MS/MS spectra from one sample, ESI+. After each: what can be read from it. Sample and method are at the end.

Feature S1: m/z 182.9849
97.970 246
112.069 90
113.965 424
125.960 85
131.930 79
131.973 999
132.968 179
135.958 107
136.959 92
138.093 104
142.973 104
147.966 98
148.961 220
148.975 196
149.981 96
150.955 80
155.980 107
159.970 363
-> Reads as inorganic or metal-containing ion. A better scan would help confirm this. Confidence 0.78. Retention time: 1.0 min.

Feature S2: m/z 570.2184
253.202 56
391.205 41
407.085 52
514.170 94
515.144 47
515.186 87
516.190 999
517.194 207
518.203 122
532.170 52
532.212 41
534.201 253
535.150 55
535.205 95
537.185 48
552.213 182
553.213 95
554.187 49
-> Neutral losses: 2 H2O to 534.201, 3 H2O to 516.190. Retention time: 4.3 min.

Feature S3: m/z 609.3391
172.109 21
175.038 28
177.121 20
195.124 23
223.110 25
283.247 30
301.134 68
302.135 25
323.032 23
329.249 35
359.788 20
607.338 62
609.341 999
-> The ion is C34H50NaO8+. Another ion of the same compound would help confirm this. Retention time: 6.9 min.

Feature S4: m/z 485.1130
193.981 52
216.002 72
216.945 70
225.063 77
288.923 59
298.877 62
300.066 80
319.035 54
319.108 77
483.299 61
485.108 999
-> Tentative composition C23H21F3N2NaO3S+. Another ion of the same compound would help confirm this. Confidence 0.82. Retention time: 7.1 min.

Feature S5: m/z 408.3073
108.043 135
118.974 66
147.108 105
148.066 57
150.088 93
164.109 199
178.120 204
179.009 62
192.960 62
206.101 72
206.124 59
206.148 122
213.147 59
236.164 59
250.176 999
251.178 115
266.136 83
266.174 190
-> Tentative composition C24H42NO4+. Another ion of the same compound would help confirm this. Much of the strong signal is not assigned to this ion. Retention time: 7.6 min.

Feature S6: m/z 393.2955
177.051 33
201.940 27
226.217 31
281.131 37
281.174 116 C14H26NaO4+
294.173 28
393.297 999 precursor
-> C22H42NaO4+; most likely C22H42O4 as [M+Na]+. No structure assigned. Likely class: Fatty Acyls. A better scan would help confirm this. Confidence 0.79. Retention time: 8.2 min.
Ranked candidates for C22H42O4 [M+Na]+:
- Dioctyl adipate, CCCCCCCCOC(=O)CCCCC(=O)OCCCCCCCC (29%)
- Di(2-ethylhexyl) adipate, CCCCC(CC)COC(=O)CCCCC(=O)OCC(CC)CCCC (8%)
- not listed (63%)

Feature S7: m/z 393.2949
281.170 136 C14H26NaO4+
282.173 17
393.295 999 precursor
-> C22H42NaO4+; most likely C22H42O4 as [M+Na]+. No structure assigned. A better scan would help confirm this. Confidence 0.79. Retention time: 8.2 min.
Ranked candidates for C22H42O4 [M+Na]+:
- Dioctyl adipate, CCCCCCCCOC(=O)CCCCC(=O)OCCCCCCCC (29%)
- Di(2-ethylhexyl) adipate, CCCCC(CC)COC(=O)CCCCC(=O)OCC(CC)CCCC (8%)
- not listed (63%)

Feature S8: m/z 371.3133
101.059 999 C5H9O2+
102.039 11
102.065 71
111.044 638 C6H7O2+
112.049 81
129.054 719 C6H9O3+
130.034 15
130.055 34
147.065 432 C6H11O4+
148.066 47
283.261 19
324.329 42
325.324 12
369.435 15
-> [M+H]+ of C22H42O4, probably Di(2-ethylhexyl) adipate, CCCCC(CC)COC(=O)CCCCC(=O)OCC(CC)CCCC. Likely class: Fatty Acyls. Confidence 0.85. Retention time: 8.2 min.
Ranked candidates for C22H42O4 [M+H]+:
- Di(2-ethylhexyl) adipate, CCCCC(CC)COC(=O)CCCCC(=O)OCC(CC)CCCC (85%)
- not listed (15%)

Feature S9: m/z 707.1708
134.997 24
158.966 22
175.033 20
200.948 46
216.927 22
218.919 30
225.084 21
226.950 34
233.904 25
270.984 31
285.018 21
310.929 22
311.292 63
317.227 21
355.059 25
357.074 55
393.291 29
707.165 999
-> Reads as siloxane background ion. A better scan would help confirm this. Confidence 0.93. Retention time: 8.6 min.

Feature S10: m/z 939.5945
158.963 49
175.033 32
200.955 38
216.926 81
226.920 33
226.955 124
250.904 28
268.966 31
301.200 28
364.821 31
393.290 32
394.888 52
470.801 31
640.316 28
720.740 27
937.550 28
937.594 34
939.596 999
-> Tentative composition C49H89NaO13P+. A better scan would help confirm this. Retention time: 8.7 min.

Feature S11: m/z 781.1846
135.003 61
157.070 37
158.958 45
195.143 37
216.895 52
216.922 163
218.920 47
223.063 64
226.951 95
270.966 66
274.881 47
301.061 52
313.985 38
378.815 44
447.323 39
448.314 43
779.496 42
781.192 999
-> Reads as siloxane background ion. A better scan would help confirm this. Confidence 0.93. Retention time: 9.0 min.

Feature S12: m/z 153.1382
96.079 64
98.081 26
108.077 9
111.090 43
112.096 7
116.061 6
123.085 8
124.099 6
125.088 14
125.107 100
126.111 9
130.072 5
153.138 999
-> The ion is C9H17N2+. A better scan would help confirm this. Retention time: 9.2 min.

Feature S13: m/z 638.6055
132.989 67
135.004 113
158.967 52
161.014 64
162.038 77
206.879 49
216.922 74
218.918 57
226.946 90
243.921 57
267.158 62
283.170 56
283.263 953 C18H35O2+
284.268 211
285.264 67
311.295 999 C20H39O2+
312.297 132
638.604 171 precursor
-> Tentative composition C40H80NO4+. Confidence 0.88. Retention time: 9.2 min.

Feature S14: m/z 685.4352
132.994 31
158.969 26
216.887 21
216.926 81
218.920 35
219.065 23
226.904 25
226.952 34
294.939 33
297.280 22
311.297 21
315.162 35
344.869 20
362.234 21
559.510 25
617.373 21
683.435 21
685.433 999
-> The ion is C42H63NaO4P+. Another ion of the same compound would help confirm this. Retention time: 9.8 min.

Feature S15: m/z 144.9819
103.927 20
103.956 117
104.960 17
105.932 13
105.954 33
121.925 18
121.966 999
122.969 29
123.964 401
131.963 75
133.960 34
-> Reads as inorganic or metal-containing ion. Confidence 0.80. Retention time: 9.9 min.

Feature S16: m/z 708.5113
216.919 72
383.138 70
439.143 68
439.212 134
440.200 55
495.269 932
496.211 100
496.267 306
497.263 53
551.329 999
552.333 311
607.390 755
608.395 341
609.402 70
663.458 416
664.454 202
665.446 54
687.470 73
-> Ranked ion formulas (unconfirmed): C37H75NO9P+ (79% of fragment height). Neutral losses: C2H7N to 663.458. Retention time: 9.9 min.

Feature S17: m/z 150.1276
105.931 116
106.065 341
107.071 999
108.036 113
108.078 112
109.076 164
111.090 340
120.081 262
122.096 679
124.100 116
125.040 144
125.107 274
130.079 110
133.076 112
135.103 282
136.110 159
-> The ion is C10H16N+. A better scan would help confirm this. Much of the strong signal is not assigned to this ion. Retention time: 10.5 min.

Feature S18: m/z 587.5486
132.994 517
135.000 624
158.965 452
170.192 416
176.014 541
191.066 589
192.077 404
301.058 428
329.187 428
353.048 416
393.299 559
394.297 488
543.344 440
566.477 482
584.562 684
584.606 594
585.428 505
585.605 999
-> Reads as inorganic or metal-containing ion. A better scan would help confirm this. Confidence 0.78. Retention time: 10.6 min.

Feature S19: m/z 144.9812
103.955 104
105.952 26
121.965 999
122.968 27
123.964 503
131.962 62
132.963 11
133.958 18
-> Reads as inorganic or metal-containing ion. Confidence 0.80. Retention time: 11.4 min.

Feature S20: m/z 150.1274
96.082 496 C6H10N+ (loss of C4H6)
98.083 176
106.065 126 C7H8N+ (loss of C3H8)
107.034 89
107.055 262
107.071 999
111.088 344
118.057 157
120.074 139
121.072 103
122.095 823 C8H12N+ (loss of C2H4)
123.099 141
124.966 109
125.097 302
134.097 178 C9H12N+ (loss of CH4)
135.105 132
137.107 92
150.128 797 precursor
-> The ion is C10H16N+. A better scan would help confirm this. Confidence 0.98. Retention time: 11.4 min.

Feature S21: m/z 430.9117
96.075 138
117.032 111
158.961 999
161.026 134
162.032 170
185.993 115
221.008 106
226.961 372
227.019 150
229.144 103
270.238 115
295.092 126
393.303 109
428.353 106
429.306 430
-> Reads as inorganic or metal-containing ion. A better scan would help confirm this. Confidence 0.78. Retention time: 11.7 min.

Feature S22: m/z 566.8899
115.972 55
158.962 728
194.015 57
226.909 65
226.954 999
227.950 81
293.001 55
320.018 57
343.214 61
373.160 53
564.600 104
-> Reads as inorganic or metal-containing ion. Confidence 0.80. Retention time: 11.9 min.

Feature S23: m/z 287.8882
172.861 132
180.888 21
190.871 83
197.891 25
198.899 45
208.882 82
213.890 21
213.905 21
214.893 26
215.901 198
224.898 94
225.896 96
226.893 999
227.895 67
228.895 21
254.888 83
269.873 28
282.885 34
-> Reads as inorganic or metal-containing ion. Confidence 0.80. Retention time: 12.3 min.

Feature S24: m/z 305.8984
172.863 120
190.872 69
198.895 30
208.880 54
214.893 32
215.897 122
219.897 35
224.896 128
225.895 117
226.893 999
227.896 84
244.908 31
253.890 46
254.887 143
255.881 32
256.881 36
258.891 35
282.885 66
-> Reads as inorganic or metal-containing ion. Confidence 0.80. Retention time: 12.3 min.

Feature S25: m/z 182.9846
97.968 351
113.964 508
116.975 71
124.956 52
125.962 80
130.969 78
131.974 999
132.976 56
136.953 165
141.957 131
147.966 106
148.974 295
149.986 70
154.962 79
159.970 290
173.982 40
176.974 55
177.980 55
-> Reads as inorganic or metal-containing ion. Confidence 0.80. Retention time: 13.5 min.

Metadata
Source given for the study: animalia
MS platform: maXis
Preparation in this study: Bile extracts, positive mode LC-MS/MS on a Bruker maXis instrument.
Material: feces
Method: positive mode LC-MS/MS, maXis
Title: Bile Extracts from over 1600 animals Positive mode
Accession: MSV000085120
